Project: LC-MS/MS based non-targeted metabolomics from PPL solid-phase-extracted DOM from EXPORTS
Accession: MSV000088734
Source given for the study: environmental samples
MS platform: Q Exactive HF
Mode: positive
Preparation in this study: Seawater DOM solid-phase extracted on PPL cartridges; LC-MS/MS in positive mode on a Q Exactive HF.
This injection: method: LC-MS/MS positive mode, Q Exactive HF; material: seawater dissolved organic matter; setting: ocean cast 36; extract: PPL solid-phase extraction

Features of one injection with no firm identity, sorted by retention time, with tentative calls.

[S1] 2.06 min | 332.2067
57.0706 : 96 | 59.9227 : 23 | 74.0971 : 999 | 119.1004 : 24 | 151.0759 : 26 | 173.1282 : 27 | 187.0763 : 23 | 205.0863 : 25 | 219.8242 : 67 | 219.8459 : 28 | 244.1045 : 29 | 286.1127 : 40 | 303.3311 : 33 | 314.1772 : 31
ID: Fragments with one fitting formula: 74.0971 C4H12N+. Candidate ion formulas, none certain: C16H30NO6+ (score 0.27, explains 34%). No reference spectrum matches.

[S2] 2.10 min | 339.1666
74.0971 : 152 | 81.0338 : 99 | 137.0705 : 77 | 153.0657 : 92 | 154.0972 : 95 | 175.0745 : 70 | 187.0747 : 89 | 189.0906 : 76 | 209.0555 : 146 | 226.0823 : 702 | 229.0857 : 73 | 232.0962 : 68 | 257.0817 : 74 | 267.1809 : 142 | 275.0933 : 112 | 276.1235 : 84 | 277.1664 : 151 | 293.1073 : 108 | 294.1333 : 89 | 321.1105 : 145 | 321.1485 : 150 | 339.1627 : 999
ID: Fragments with one fitting formula: 81.0338 C5H5O+, 74.0971 C4H12N+. Formula: undetermined. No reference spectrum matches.

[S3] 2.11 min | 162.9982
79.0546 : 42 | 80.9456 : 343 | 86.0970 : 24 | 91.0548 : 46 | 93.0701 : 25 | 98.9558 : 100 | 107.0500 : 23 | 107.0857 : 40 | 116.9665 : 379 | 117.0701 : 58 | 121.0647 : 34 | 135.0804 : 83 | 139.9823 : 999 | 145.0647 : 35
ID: Likely inorganic or metal-containing ion. This scan alone may not settle the call. Confidence 0.78.

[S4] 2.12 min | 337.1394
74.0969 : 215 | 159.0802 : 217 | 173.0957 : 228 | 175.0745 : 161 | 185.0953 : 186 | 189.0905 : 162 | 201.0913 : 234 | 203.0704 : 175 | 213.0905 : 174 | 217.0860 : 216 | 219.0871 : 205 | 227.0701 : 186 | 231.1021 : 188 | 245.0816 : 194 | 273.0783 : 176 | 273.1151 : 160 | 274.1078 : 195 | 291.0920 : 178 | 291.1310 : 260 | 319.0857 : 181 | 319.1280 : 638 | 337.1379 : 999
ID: Fragments with one fitting formula: 74.0969 C4H12N+. Formula: undetermined. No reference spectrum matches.

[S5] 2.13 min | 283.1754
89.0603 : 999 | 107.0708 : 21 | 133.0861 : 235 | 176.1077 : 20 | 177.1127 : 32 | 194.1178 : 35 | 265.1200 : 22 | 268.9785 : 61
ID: Likely Hexaethylene glycol, OCCOCCOCCOCCOCCOCCO (C12H26O7, [M+H]+). Class: Organooxygen compounds. Confidence 0.83.
Structure candidates for C12H26O7 [M+H]+, most likely first: Hexaethylene glycol, OCCOCCOCCOCCOCCOCCO, p=0.83; something else, p=0.17
Assigned peaks: 133.0861 = C6H13O3+ (*CCOCCOCCO); 89.0603 = C4H9O2+ (*CCOCCO)

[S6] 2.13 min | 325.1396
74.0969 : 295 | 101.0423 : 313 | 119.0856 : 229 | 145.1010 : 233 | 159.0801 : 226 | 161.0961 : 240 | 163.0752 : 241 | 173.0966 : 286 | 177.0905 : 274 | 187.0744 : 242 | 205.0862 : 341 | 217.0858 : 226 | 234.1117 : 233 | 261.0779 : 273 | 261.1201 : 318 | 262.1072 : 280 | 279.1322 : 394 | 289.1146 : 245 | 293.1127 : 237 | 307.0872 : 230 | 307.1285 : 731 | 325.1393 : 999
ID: Composition C15H21N2O6+; not identified further. This scan alone may not settle the call. Confidence 0.95.
Assigned peaks: 325.1393 = C15H21N2O6+ precursor; 217.0858 = C13H13O3+; 205.0862 = C12H13O3+; 173.0966 = C12H13O+; 163.0752 = C10H11O2+; 161.0961 = C11H13O+; 159.0801 = C11H11O+; 145.1010 = C11H13+; 119.0856 = C9H11+; 74.0969 = C4H12N+

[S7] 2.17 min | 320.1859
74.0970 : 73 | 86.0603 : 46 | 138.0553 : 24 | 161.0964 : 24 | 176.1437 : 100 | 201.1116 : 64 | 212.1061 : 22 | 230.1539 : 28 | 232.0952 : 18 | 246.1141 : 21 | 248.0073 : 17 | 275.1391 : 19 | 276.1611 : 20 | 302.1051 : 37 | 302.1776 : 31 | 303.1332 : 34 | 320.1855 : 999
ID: Best ion formula, uncertain: C18H26NO4+. Confidence 0.69.
Assigned peaks: 320.1855 = C18H26NO4+ precursor; 276.1611 = C16H22NO3+ loss of C2H4O; 246.1141 = C14H16NO3+ loss of C4H10O; 230.1539 = C15H20NO+ loss of C3H6O3; 176.1437 = C12H18N+; 161.0964 = C11H13O+; 138.0553 = C7H8NO2+; 86.0603 = C4H8NO+; 74.0970 = C4H12N+

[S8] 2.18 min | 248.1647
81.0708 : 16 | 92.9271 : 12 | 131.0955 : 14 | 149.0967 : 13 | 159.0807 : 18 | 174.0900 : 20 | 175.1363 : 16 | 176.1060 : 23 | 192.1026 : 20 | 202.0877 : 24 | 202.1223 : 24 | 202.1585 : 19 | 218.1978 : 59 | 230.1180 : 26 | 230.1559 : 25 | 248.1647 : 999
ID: Likely formula C15H21NO2 ([M+H]+, ion C15H22NO2+).
